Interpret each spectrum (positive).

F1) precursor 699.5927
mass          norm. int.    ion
105.001       100           C3H5O2S+
71.084        25            C5H11+
85.103        21
57.069        20            C4H9+
106.004       16
73.029        16            C3H5O2+
699.603       14
269.277       10
107.014       10
95.084        9
58.074        8
64.975        8
226.952       7
375.288       7             C24H39O3+
313.895       7
115.076       7             C6H11O2+
151.147       7             C11H19+
86.990        6             C3H3OS+
Assignment: Ion C42H83O5S+, likely [M+H]+ of C42H82O5S; structure open. This scan alone may not settle the call. Elutes at 19.5 min.
Candidates for C42H82O5S [M+H]+, with the chance of each: 30% octadecyl 3-(3-octadecoxy-3-oxopropyl)sulfinylpropanoate, CCCCCCCCCCCCCCCCCCOC(=O)CCS(=O)CCC(=O)OCCCCCCCCCCCCCCCCCC; 3% CC(C)CCCCCCCCCCCCCCCOC(=O)CC[S+]([O-])CCC(=O)OCCCCCCCCCCCCCCCC(C)C (in silico); 67% something else

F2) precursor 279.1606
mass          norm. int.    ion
149.024       100           C8H5O3+
121.029       31            C7H5O2+
57.070        21            C4H9+
45.033        20            C2H5O+
201.046       16
154.076       15
171.038       14
109.064       13            C7H9O+
151.024       13
109.101       12            C8H13+
150.027       12
77.038        11            C6H5+
126.016       10
145.090       9
263.212       9
81.071        9
71.052        9
123.000       8
Assignment: Ion C16H23O4+, likely [M+H]+ of C16H22O4; structure open. This scan alone may not settle the call. Elutes at 19.5 min.
Candidates for C16H22O4 [M+H]+, with the chance of each: 19% Dibutyl phthalate, CCCCOC(=O)c1ccccc1C(=O)OCCCC; 5% Diisobutyl phthalate, CC(C)COC(=O)c1ccccc1C(=O)OCC(C)C; 76% something else

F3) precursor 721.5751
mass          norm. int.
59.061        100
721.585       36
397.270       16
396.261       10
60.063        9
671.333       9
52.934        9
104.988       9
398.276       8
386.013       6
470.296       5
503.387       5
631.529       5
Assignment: Ion formula probably C42H82NaO5S+. This ion alone may not settle the call. Some main peaks are unassigned, so the spectrum may be mixed. Elutes at 19.5 min.

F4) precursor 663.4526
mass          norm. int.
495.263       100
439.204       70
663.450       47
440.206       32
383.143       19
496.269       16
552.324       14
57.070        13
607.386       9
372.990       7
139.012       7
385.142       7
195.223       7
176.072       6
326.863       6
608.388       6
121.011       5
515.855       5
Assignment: Low-mass fragments fit 139.012 C5H3N2O3+, 57.070 C4H9+. Elutes at 19.5 min.

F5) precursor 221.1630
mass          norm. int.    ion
91.054        100           C7H7+
149.024       11
86.096        10            C5H12N+
130.085       9
129.106       6
77.038        6             C6H5+
165.052       5
91.984        5
204.141       4
90.976        4
109.065       4             C7H9O+
59.049        3
Assignment: Ion formula probably C13H21N2O+. Elutes at 19.5 min.

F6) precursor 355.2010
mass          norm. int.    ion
86.097        100           C5H12N+
91.054        68            C7H7+
84.082        17
87.100        15
355.202       11            C21H27N2O3+ precursor
59.060        8             C2H7N2+
107.070       8             C4H11O3+
263.142       7             C19H19O+ loss of C2H8N2O2
90.978        7
103.038       7             C4H7O3+
105.069       6             C8H9+
247.147       6             C19H19+
85.085        6
56.052        6
133.101       5             C10H13+
178.085       5             C10H12NO2+
145.083       5
264.146       5
Assignment: Ion formula probably C21H27N2O3+. This scan alone may not settle the call. Elutes at 19.7 min.

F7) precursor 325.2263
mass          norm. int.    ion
91.054        100           C7H7+
86.096        70            C5H12N+
98.985        57
325.229       21            C21H29N2O+ precursor
233.167       20
84.081        20            C5H10N+
174.995       18
92.057        14
59.062        11
80.972        9
57.070        8             C4H9+
189.050       7
163.075       7
251.003       7
73.028        7
116.995       7
105.069       7             C8H9+
165.071       6
Assignment: Ion formula C21H29N2O+; adduct and structure open. This scan alone may not settle the call. Elutes at 19.5 min.

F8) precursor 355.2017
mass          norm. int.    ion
86.096        100           C5H12N+
91.054        75            C7H7+
355.202       26            C21H27N2O3+ precursor
263.136       19
84.081        17            C5H10N+
87.100        11
248.148       10
111.079       8             C7H11O+
88.029        6
114.090       6
247.146       6             C19H19+
57.070        5             C4H9+
101.095       5             C6H13O+
112.074       5             C6H10NO+
224.155       5
119.006       4
178.096       4
56.047        4
Assignment: Ion formula probably C21H27N2O3+. This scan alone may not settle the call. Elutes at 19.6 min.

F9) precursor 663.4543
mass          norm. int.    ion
495.268       100           C30H40O4P+
439.202       81            C26H32O4P+
663.449       56            C42H64O4P+ precursor
496.268       40
607.391       27            C38H56O4P+ loss of C4H8
383.145       21
441.219       16            C26H34O4P+
551.327       15            C34H48O4P+
440.206       14
608.399       14            C38H57O4P+•
363.174       13            C27H23O+
147.117       11            C11H15+
228.925       11
308.109       11
251.046       9             C12H12O4P+
181.120       9
607.510       9
142.939       9
Assignment: [M+H]+ of C42H63O4P, probably Tris(2,4-di-tert-butylphenyl)phosphate, CC(C)(C)c1ccc(OP(=O)(Oc2ccc(C(C)(C)C)cc2C(C)(C)C)Oc2ccc(C(C)(C)C)cc2C(C)(C)C)c(C(C)(C)C)c1. Likely class: Organic phosphoric acids and derivatives. Elutes at 19.5 min.
Candidates for C42H63O4P [M+H]+, with the chance of each: 79% Tris(2,4-di-tert-butylphenyl)phosphate, CC(C)(C)c1ccc(OP(=O)(Oc2ccc(C(C)(C)C)cc2C(C)(C)C)Oc2ccc(C(C)(C)C)cc2C(C)(C)C)c(C(C)(C)C)c1; 21% something else

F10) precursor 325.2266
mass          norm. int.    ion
91.054        100           C7H7+ benzyl/tropylium
86.096        49            C5H12N+
98.985        33
233.164       29            C14H21N2O+ loss of C7H8
325.230       11            C21H29N2O+ precursor
55.928        9
71.086        8             C5H11+
194.139       7
221.077       7
84.080        7             C5H10N+
99.003        6
160.107       6
153.067       6
172.978       6
58.065        5             C3H8N+
116.994       5
92.057        5
211.130       5
Assignment: [M]+ of C21H29N2O, probably Denatonium, CC[N+](CC)(CC(=O)Nc1c(C)cccc1C)Cc1ccccc1. Likely class: Carboxylic acids and derivatives. Elutes at 19.5 min.
Candidates for C21H29N2O [M]+, with the chance of each: 86% Denatonium, CC[N+](CC)(CC(=O)Nc1c(C)cccc1C)Cc1ccccc1; 14% something else

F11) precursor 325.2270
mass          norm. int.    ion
91.054        100           C7H7+ benzyl/tropylium
86.096        68            C5H12N+
233.163       39            C14H21N2O+ loss of C7H8
98.984        27
84.080        13            C5H10N+
325.228       12            C21H29N2O+ precursor
58.070        11
112.075       10            C6H10NO+
62.983        8
135.079       8
233.186       8
100.075       8             C5H10NO+
115.072       7
143.064       7
151.147       7             C11H19+
69.035        7
158.099       7
96.079        6
Assignment: [M]+ of C21H29N2O, probably Denatonium, CC[N+](CC)(CC(=O)Nc1c(C)cccc1C)Cc1ccccc1. Likely class: Carboxylic acids and derivatives. Elutes at 19.7 min.
Candidates for C21H29N2O [M]+, with the chance of each: 86% Denatonium, CC[N+](CC)(CC(=O)Nc1c(C)cccc1C)Cc1ccccc1; 14% something else

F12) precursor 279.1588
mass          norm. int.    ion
149.022       100           C8H5O3+
219.190       14
173.049       13
147.115       11
117.069       10            C9H9+
143.105       9
191.110       9
139.048       8
171.143       8
107.085       7             C8H11+
91.052        7
80.948        7
149.045       7
150.024       7
149.135       7
204.102       7
113.058       6             C6H9O2+
221.095       6
Assignment: Ion C16H23O4+, likely [M+H]+ of C16H22O4; structure open. Likely class: Benzene and substituted derivatives. Elutes at 19.6 min.
Candidates for C16H22O4 [M+H]+, with the chance of each: 39% Dibutyl phthalate, CCCCOC(=O)c1ccccc1C(=O)OCCCC; 3% Diisobutyl phthalate, CC(C)COC(=O)c1ccccc1C(=O)OCC(C)C; 58% something else

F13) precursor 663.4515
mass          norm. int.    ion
439.206       100
495.268       72            C30H40O4P+
663.453       58            C42H64O4P+ precursor
607.395       27
496.272       24
383.140       22            C22H24O4P+
440.207       22            C26H33O4P+•
551.335       14
363.170       13            C20H28O4P+
307.110       11
552.338       11            C34H49O4P+•
552.308       10
58.073        10
106.950       9
264.096       9
135.000       8
251.044       8
497.272       7
Assignment: Ion formula C42H64O4P+; adduct and structure open. Likely class: Organic phosphoric acids and derivatives. This scan alone may not settle the call. Elutes at 19.5 min.

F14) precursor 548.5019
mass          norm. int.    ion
107.049       100           C7H7O+
419.351       46            C27H47O3+
163.110       25            C11H15O+
149.061       23
167.070       19            C9H11O3+
475.417       10
55.055        8             C4H7+
99.081        8             C6H11O+
163.128       8
103.050       8
95.083        7
516.848       7
133.103       7
299.245       7
421.390       7
149.133       6             C11H17+
165.087       6
277.189       6
Assignment: [M+NH4]+ of C35H62O3; a weak lead is Irganox 1076, CCCCCCCCCCCCCCCCCCOC(=O)CCc1cc(C(C)(C)C)c(O)c(C(C)(C)C)c1 or something close to it. Likely class: Fatty Acyls. Elutes at 19.5 min.
Candidates for C35H62O3 [M+NH4]+, with the chance of each: 68% Irganox 1076, CCCCCCCCCCCCCCCCCCOC(=O)CCc1cc(C(C)(C)C)c(O)c(C(C)(C)C)c1; 5% octadecyl 3-(2,3-ditert-butyl-4-hydroxyphenyl)propanoate, CCCCCCCCCCCCCCCCCCOC(=O)CCc1ccc(O)c(C(C)(C)C)c1C(C)(C)C; 27% something else

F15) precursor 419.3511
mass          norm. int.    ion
107.048       100           C7H7O+
149.059       28            C9H9O2+
71.085        10            C5H11+
57.070        10            C4H9+
149.026       10
85.100        7             C6H13+
59.060        6
121.064       4             C8H9O+
77.038        4
80.946        4
83.046        4
108.052       4
137.055       3
200.951       3
113.058       3
Assignment: Ion C27H47O3+, likely [M+H]+ of C27H46O3; structure open. Elutes at 19.7 min.
Candidates for C27H46O3 [M+H]+, with the chance of each: 29% octadecyl 3-(4-hydroxyphenyl)propanoate, CCCCCCCCCCCCCCCCCCOC(=O)CCc1ccc(O)cc1; 71% something else

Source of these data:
Organism: Nepenthes x ventrata
MS platform: Bruker Daltonics maXis series
This injection: time: 0 h; method: diluted 1:10 injection, positive mode; treatment: untreated (no prey); extract: non-polar (MTBE); material: leaf blade
Title: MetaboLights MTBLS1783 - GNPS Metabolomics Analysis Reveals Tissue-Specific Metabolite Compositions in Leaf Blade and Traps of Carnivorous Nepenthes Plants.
